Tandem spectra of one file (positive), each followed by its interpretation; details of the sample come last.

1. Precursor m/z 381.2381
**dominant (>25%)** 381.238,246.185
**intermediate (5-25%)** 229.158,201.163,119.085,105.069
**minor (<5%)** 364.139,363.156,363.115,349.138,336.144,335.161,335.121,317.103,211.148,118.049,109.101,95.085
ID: Ranked ion formulas (unconfirmed): C20H33N2O5+, score 0.93. If right, neutral C20H32N2O5, [M+H]+. Assuming C20H33N2O5+: fragment formulas: 246.185 C16H24NO+, 229.158 C16H21O+, 201.163 C15H21+, 119.085 C9H11+, 118.049 C4H8NO3+, 109.101 C8H13+, 105.069 C8H9+, 95.085 C7H11+. Elutes at 3.2 min.

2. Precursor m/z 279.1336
**dominant (>25%)** 279.133 [precursor]
**intermediate (5-25%)** 261.123 [C14H17N2O3+ (loss of H2O)]
**minor (<5%)** 262.107 [C14H16NO4+ (loss of NH3)],261.158,261.092,261.053,251.140,251.108,247.143,247.108,234.112 [C13H16NO3+ (loss of CH3NO)],233.128 [C13H17N2O2+ (loss of CH2O2)],233.117,233.080 [C13H13O4+ (loss of CH6N2)],219.098,218.117 [C13H16NO2+ (loss of CH3NO2)],216.101 [C13H14NO2+ (loss of CH5NO2)],215.106,205.084,191.106 [C12H15O2+ (loss of C2H4N2O2)],173.096 [C12H13O+],124.075 [C7H10NO+]
ID: Best ion formula, uncertain: C14H19N2O4+. Elutes at 3.1 min.

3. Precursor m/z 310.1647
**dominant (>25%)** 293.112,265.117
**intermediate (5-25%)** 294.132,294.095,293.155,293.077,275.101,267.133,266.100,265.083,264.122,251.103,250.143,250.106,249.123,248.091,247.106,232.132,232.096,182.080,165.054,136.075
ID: Mass differences fit C2H6O to 264.122. Low-mass fragments fit 136.075 C8H10NO+. Elutes at 1.5 min.

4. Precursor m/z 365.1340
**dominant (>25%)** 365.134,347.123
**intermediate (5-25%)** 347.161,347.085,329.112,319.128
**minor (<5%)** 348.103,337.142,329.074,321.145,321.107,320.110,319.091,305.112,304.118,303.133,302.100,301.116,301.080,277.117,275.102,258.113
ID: Mass differences fit H2O to 347.123, 2 H2O to 329.112, CH2O2 to 319.128, C2H6O to 319.091. Elutes at 1.9 min.

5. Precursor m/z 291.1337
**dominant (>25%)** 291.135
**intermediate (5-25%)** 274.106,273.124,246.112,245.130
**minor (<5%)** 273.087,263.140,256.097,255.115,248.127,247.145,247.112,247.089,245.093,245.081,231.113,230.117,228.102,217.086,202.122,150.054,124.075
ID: Mass differences fit NH3 to 274.106, H2O + NH3 to 256.097, HNCO to 248.127, CH3NO to 246.112. Low-mass fragments fit 124.075 C7H10NO+. Elutes at 2.9 min.

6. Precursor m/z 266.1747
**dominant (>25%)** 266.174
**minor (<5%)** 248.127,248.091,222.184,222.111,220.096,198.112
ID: The ion is C15H24NO3+. This scan alone may not settle the call. Elutes at 0.7 min.

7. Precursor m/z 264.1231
**dominant (>25%)** 264.122 [precursor]
**intermediate (5-25%)** 246.111 [C14H16NO3+ (loss of H2O)]
**minor (<5%)** 247.108,246.076,245.110,232.099,222.111 [C12H16NO3+ (loss of C2H2O)],220.133,220.097 [C12H14NO3+ (loss of C2H4O)],218.116 [C13H16NO2+ (loss of CH2O2)],218.081 [C12H12NO3+ (loss of C2H6O)],204.103,190.087,190.071,185.024,176.069 [C10H10NO2+ (loss of C4H8O2)],144.065 [C6H10NO3+],119.026
ID: Ion C14H18NO4+, likely [M+H]+ of C14H17NO4; structure open. This scan alone may not settle the call. Elutes at 0.7 min.
Ranked candidates for C14H17NO4 [M+H]+: 2-morpholin-4-yl-4-oxo-4-phenylbutanoic acid, O=C(CC(C(=O)O)N1CCOCC1)c1ccccc1, p=0.28 | none of these, p=0.72

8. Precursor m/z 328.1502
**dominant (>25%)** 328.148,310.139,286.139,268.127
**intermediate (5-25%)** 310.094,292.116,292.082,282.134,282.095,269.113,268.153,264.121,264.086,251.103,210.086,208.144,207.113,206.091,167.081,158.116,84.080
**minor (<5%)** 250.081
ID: Best ion formula, uncertain: C14H22N3O6+. Elutes at 2.3 min.

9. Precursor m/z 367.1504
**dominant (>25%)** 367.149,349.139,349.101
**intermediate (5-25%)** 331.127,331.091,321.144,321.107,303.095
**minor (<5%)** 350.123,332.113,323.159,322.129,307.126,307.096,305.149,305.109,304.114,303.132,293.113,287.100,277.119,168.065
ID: Mass differences fit H2O to 349.139, 2 H2O to 331.127, CH2O2 to 321.144, C2H6O to 321.107. Low-mass fragments fit 168.065 C8H10NO3+. Elutes at 2.0 min.

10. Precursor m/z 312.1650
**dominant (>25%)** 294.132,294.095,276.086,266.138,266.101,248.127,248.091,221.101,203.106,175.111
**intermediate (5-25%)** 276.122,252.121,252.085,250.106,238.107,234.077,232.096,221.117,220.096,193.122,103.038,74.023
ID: Best ion formula, uncertain: C12H26NO8+. This scan alone may not settle the call. Elutes at 2.2 min.

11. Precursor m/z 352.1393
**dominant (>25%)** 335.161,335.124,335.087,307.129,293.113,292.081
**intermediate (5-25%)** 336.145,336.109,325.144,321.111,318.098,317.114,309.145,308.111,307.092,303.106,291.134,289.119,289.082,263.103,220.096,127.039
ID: Reads as metal adduct ion. Elutes at 2.5 min.

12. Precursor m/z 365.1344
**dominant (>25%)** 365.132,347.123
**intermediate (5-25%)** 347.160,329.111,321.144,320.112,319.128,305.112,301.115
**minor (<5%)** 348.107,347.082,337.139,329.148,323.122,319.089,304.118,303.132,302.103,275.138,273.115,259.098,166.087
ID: Mass differences fit H2O to 347.123, 2 H2O to 329.111, CH2O2 to 319.128, C2H4O2 to 305.112. Elutes at 2.5 min.

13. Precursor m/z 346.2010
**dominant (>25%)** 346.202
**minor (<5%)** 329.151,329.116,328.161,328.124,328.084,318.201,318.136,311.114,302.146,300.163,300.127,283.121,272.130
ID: Best ion formula, uncertain: C20H28NO4+. This ion alone may not settle the call. Elutes at 3.1 min.

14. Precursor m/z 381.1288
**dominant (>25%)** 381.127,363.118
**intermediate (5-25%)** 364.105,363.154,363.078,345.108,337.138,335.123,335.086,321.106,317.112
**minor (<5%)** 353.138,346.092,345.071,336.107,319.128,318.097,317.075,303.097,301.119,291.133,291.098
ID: Reads as metal adduct ion. Elutes at 1.2 min.

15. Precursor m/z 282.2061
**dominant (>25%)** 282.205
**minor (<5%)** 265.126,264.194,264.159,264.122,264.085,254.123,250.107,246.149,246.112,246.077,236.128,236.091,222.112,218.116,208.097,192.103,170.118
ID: Best ion formula, uncertain: C16H28NO3+. The call may need more than this one scan. Elutes at 3.3 min.

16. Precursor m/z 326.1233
**dominant (>25%)** 266.102 [C13H16NO5+ (loss of C2H4O2)],248.091 [C13H14NO4+ (loss of C2H6O3)]
**intermediate (5-25%)** 326.122 [precursor],308.148,308.112 [C15H18NO6+ (loss of H2O)],290.102 [C15H16NO5+ (loss of 2 H2O)],280.117 [C14H18NO5+ (loss of CH2O2)],262.107 [C14H16NO4+ (loss of CH2O2 + H2O)],206.080 [C11H12NO3+]
ID: Tentatively O=C(O)CCCC(NC(Cc1ccc(O)cc1)C(=O)O)C(=O)O or a related isomer (C15H19NO7, [M+H]+). Elutes at 3.4 min.
Ranked candidates for C15H19NO7 [M+H]+: O=C(O)CCCC(NC(Cc1ccc(O)cc1)C(=O)O)C(=O)O, p=0.28 | CC(=O)OC(C)C(NC(Cc1ccc(O)cc1)C(=O)O)C(=O)O, p=0.18 | none of these, p=0.54

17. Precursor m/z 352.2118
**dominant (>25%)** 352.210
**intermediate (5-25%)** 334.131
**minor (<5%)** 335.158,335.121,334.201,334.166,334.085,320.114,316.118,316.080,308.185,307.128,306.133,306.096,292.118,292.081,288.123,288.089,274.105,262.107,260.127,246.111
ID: Mass differences fit H2O to 334.201. Elutes at 2.8 min.

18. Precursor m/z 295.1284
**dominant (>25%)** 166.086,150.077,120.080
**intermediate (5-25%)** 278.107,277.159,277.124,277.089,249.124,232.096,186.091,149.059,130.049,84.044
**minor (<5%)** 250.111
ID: Mass differences fit C5H7NO3 to 166.086. Low-mass fragments fit 166.086 C9H12NO2+, 150.077 C6H8N5+, 130.049 C5H8NO3+, 120.080 C8H10N+, 84.044 C4H6NO+. Elutes at 2.6 min.

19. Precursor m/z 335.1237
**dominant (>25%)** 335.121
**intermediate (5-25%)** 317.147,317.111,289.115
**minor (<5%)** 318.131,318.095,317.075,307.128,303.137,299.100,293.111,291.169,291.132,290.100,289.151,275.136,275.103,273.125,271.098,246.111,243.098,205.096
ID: Mass differences fit NH3 to 318.095, CO to 307.128, CO2 to 291.132, CH3NO to 290.100. Elutes at 2.8 min.

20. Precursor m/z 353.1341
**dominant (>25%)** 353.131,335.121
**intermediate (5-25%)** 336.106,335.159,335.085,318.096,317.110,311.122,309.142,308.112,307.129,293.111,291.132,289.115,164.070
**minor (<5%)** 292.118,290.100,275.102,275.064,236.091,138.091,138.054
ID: Best ion formula, uncertain: C16H21N2O7+. This scan alone may not settle the call. Elutes at 2.3 min.

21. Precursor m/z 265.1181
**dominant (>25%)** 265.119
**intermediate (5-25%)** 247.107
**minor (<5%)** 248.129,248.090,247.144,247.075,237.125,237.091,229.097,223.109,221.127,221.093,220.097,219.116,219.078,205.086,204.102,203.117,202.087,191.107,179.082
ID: Mass differences fit NH3 to 248.090, H2O to 247.107, CO2 to 221.127. Ranked ion formulas (unconfirmed): C13H17N2O4+, score 0.86. If right, neutral C13H16N2O4, [M+H]+. Assuming C13H17N2O4+: assigned ions: 248.090 C13H14NO4+, 247.107 C13H15N2O3+, 221.127 C12H17N2O2+, 205.086 C12H13O3+, 203.117 C12H15N2O+, 191.107 C12H15O2+, 179.082 C9H11N2O2+. Elutes at 1.9 min.

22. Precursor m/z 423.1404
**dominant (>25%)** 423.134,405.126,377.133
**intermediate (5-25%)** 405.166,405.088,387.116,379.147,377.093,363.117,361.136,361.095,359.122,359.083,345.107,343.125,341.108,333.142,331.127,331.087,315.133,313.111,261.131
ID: Mass differences fit CH2O2 to 377.133, C2H4O2 to 363.117. Elutes at 2.0 min.

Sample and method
Source given for the study: environmental samples
MS platform: LTQ Orbitrap Elite
Run details: extract: PPL solid-phase extraction; site: Border Field; method: LC-MS/MS positive mode, LTQ Orbitrap Elite; material: seawater or river water; latitude and longitude as deposited: 32.54 N, 117.13 W; setting: surf zone
Project: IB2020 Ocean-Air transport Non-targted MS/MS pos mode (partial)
